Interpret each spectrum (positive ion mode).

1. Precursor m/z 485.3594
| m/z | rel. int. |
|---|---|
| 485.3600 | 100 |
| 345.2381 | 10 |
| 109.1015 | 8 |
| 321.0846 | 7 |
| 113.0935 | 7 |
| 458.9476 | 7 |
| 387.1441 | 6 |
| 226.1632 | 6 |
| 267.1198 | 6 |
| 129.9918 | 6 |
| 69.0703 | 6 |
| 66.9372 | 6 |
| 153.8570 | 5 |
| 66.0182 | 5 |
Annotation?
Composition C29H50NaO4+; not identified further. Another ion of the same compound would help confirm this. Elutes at 419 s.

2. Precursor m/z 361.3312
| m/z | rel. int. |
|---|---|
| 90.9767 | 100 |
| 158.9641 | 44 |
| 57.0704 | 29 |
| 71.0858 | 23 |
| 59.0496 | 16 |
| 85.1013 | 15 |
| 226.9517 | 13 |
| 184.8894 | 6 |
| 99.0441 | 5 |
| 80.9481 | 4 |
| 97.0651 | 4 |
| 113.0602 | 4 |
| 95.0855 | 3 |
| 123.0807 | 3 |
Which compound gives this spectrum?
Ion formula probably C21H45O4+. Some main peaks are unassigned, so the spectrum may be mixed. Elutes at 423 s.

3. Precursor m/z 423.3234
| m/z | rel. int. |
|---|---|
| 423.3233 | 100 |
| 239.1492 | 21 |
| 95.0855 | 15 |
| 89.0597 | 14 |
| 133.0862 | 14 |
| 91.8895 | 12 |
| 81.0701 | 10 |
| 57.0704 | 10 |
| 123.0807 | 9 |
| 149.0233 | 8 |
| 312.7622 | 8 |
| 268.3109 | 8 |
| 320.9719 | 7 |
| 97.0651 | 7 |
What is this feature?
Composition C27H44NaO2+; not identified further. Another ion of the same compound would help confirm this. Elutes at 428 s.

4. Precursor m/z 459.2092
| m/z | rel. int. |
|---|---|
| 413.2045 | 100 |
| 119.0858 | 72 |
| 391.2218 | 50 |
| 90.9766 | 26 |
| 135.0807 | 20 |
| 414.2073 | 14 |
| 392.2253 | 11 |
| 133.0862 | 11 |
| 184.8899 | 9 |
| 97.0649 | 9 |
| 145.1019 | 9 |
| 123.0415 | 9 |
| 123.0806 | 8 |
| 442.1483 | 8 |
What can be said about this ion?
Ion formula probably C25H29F2N2O4+. Elutes at 433 s.
Fragment ions: 413.2045: C24H27F2N2O2+ loss of CH2O2 | 135.0807: C9H11O+ | 123.0806: C8H11O+ | 119.0858: C9H11+ | 97.0649: C6H9O+

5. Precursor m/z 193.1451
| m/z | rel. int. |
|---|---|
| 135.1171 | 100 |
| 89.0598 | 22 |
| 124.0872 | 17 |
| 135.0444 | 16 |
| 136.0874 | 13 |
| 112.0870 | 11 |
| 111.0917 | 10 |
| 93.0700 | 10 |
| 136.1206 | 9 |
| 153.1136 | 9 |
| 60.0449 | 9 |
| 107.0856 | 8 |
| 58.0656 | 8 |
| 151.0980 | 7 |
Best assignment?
Low-mass fragments fit 153.1136 C7H13N4+, 151.0980 C7H11N4+, 136.0874 C7H10N3+, 135.1171 C10H15+, 124.0872 C6H10N3+, 112.0870 C5H10N3+, 111.0917 C6H11N2+, 89.0598 C4H9O2+, 58.0656 C3H8N+. Ranked ion formulas (unconfirmed): C10H17N4+, score 0.33. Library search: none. Elutes at 435 s.

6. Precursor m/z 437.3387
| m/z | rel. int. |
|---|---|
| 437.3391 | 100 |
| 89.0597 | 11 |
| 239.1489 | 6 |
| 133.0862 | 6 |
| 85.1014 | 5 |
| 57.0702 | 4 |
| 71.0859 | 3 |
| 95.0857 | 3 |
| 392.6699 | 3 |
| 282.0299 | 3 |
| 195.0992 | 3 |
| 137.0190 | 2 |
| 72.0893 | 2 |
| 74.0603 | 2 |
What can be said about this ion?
Composition C28H46NaO2+; not identified further. Another ion of the same compound would help confirm this. Elutes at 443 s.

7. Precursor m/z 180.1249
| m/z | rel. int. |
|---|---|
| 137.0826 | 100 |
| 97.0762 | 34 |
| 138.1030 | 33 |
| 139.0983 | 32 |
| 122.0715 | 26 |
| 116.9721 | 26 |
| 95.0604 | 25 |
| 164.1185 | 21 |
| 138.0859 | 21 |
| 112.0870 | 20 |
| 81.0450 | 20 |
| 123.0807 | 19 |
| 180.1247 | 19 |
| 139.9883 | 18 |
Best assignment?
Ion formula probably C8H14N5+. Elutes at 477 s.
Fragment ions: 180.1247: C8H14N5+ precursor | 139.0983: C6H11N4+ loss of C2H3N | 138.1030: C7H12N3+ loss of CH2N2 | 137.0826: C6H9N4+ loss of C2H5N | 122.0715: C6H8N3+ loss of C2H6N2 | 112.0870: C5H10N3+ loss of C3H4N2 | 97.0762: C5H9N2+ loss of C3H5N3 | 95.0604: C5H7N2+ loss of C3H7N3 | 81.0450: C4H5N2+ loss of C4H9N3

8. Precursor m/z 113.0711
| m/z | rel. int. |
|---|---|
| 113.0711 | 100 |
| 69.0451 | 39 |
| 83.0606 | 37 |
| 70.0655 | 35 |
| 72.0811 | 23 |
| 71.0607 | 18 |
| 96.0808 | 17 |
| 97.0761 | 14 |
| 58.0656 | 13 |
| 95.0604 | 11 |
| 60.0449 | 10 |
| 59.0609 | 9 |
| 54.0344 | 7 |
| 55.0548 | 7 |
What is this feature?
C5H9N2O+; most likely C5H8N2O as [M+H]+. No structure assigned. Elutes at 493 s.
Fragment ions: 113.0711: C5H9N2O+ precursor | 95.0604: C5H7N2+ loss of H2O | 83.0606: C4H7N2+ loss of CH2O | 71.0607: C3H7N2+ loss of C2H2O | 70.0655: C4H8N+ loss of HNCO | 69.0451: C3H5N2+ loss of C2H4O | 60.0449: C2H6NO+ loss of C3H3N | 59.0609: C2H7N2+ loss of C3H2O | 58.0656: C3H8N+ loss of C2HNO | 55.0548: C4H7+ loss of CH2N2O | 54.0344: C3H4N+ loss of C2H5NO
Candidates for C5H8N2O [M+H]+, with the chance of each: OCCn1ccnc1 28% | something else 72%

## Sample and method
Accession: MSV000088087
